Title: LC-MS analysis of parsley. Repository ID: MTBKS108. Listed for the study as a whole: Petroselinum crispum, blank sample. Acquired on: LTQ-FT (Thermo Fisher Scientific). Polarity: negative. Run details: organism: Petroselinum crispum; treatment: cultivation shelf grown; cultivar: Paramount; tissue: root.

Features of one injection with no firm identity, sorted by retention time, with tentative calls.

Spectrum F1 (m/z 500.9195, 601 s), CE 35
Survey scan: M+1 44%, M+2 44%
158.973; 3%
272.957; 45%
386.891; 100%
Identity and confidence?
Reads as inorganic or metal-containing ion.

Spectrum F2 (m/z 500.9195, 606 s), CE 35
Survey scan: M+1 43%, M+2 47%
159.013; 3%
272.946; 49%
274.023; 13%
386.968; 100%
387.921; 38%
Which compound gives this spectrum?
Reads as inorganic or metal-containing ion.

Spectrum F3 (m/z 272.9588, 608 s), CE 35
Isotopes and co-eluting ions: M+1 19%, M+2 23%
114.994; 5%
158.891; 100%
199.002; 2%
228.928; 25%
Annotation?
Reads as inorganic or metal-containing ion. A better scan would help confirm this.

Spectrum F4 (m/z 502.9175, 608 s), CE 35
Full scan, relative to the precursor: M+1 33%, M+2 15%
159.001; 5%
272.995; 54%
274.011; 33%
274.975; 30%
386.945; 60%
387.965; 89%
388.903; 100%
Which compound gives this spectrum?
Reads as inorganic or metal-containing ion.

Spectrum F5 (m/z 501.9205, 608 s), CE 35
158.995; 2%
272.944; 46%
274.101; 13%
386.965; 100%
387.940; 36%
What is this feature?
Reads as inorganic or metal-containing ion.

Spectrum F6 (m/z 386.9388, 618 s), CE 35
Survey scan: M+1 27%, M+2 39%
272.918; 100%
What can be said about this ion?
Reads as inorganic or metal-containing ion. A better scan would help confirm this.

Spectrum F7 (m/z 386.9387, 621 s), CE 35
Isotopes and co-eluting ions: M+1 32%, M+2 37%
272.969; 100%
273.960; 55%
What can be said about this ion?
Reads as inorganic or metal-containing ion.

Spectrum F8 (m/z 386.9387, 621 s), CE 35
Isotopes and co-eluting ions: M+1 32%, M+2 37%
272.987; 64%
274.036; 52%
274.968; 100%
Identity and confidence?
Reads as inorganic or metal-containing ion. A better scan would help confirm this.
